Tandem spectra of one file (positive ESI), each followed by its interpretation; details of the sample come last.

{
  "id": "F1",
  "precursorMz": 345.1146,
  "peaks": [[125.016, 242], [165.070, 9999, "C13H9+"], [166.073, 1213], [199.031, 1600], [201.027, 547], [226.073, 234], [240.094, 309], [241.101, 3562, "C19H13+"], [242.108, 3386], [243.111, 667], [277.078, 8900, "C19H14Cl+ (piece *C(c1ccccc1)(c1ccccc1)c1ccccc1Cl)"], [278.080, 1182], [279.074, 2536], [280.082, 319]]
}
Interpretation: [M+H]+ of C22H17ClN2, probably clotrimazole, Clc1ccccc1C(c1ccccc1)(c1ccccc1)n1ccnc1. Likely class: Triphenyl compounds. tR 5.6 min.
Candidates for C22H17ClN2 [M+H]+, with the chance of each: clotrimazole, Clc1ccccc1C(c1ccccc1)(c1ccccc1)n1ccnc1 (0.85) | TRA, Clc1ccccc1C(c1ccccc1)(c1ccccc1)n1cccn1 (0.09) | other (0.06)

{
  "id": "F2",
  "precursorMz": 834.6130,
  "peaks": [[117.091, 1423, "C6H13O2+"], [131.071, 673, "C6H11O3+"], [133.086, 9999, "C6H13O3+"], [175.097, 908, "C8H15O4+"], [177.112, 6371], [178.116, 922], [183.210, 2558, "C13H27+"], [221.139, 1231, "C10H21O5+"], [227.236, 1033, "C15H31O+"], [265.165, 1265, "C12H25O6+"], [271.261, 1933, "C17H35O2+"], [315.290, 1766, "C19H39O3+"], [817.584, 2008, "C41H85O15+"], [834.611, 6303, "C41H88NO15+ (precursor)"]]
}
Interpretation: Ion formula probably C41H88NO15+. tR 8.9 min.
Candidates for C41H84O15 [M+NH4]+, with the chance of each: CCCCCCCCCCCCCOCCOCCOCCOCCOCCOCCOCCOCCOCCOCCOCCOCCOCCOCCO (0.33) | CC(C)CCCCCCCCCCOCCOCCOCCOCCOCCOCCOCCOCCOCCOCCOCCOCCOCCOCCO (0.08) | other (0.59)

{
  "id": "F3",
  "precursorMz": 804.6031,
  "peaks": [[133.086, 5668, "C6H13O3+"], [175.097, 961, "C8H15O4+"], [177.111, 5346], [197.227, 1039, "C14H29+"], [221.138, 2010, "C10H21O5+"], [241.255, 755, "C16H33O+"], [285.279, 1605, "C18H37O2+"], [329.301, 1681, "C20H41O3+"], [471.236, 9999], [472.239, 4631], [473.232, 1207], [474.231, 745], [787.574, 2236, "C40H83O14+"], [804.602, 5932, "C40H86NO14+ (precursor)"]]
}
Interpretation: Composition C40H86NO14+; not identified further. Likely class: Organooxygen compounds. tR 9.3 min.

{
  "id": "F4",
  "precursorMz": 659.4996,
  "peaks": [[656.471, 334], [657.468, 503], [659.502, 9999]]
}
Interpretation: Ion formula probably C39H72KO5+. Another ion of the same compound would help confirm this. tR 11.2 min.

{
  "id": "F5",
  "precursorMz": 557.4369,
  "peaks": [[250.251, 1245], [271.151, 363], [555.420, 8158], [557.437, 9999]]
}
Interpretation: Composition C30H62NaO7+; not identified further. Another ion of the same compound would help confirm this. tR 11.5 min.

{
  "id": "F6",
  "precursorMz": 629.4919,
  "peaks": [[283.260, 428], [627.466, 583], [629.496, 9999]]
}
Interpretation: Ion formula probably C38H70KO4+. Another ion of the same compound would help confirm this. tR 11.7 min.

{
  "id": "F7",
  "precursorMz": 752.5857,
  "peaks": [[199.168, 738, "C12H23O2+"], [227.200, 9999, "C14H27O2+"], [228.202, 1510], [255.231, 1102, "C16H31O2+"], [750.499, 473], [752.586, 1081, "C40H82NO11+ (precursor)"]]
}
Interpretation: [M+NH4]+ of C40H78O11; a weak lead is CCCCCCCCCCCC(=O)OCCOCCOCCOCCOCCOCCOCCOCCOC(=O)CCCCCCCCCCC or something close to it. tR 12.0 min.
Candidates for C40H78O11 [M+NH4]+, with the chance of each: CCCCCCCCCCCC(=O)OCCOCCOCCOCCOCCOCCOCCOCCOC(=O)CCCCCCCCCCC (0.67) | other (0.33)

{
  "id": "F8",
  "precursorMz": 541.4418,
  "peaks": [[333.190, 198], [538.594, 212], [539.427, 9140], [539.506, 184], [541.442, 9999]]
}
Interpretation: Tentative formulas, best first: C39H57O+ (63% of fragment height). tR 12.2 min.

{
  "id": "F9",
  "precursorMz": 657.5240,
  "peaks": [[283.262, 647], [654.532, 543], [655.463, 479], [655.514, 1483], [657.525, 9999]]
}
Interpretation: Ion formula probably C40H74KO4+. Another ion of the same compound would help confirm this. tR 12.4 min.

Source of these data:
Organism listed for the study: Homo sapiens
Mass spectrometer: maXis
Material: child mattress dust
Health: no asthma
Dataset: Mattress Dust
Keywords: asthma
Accession: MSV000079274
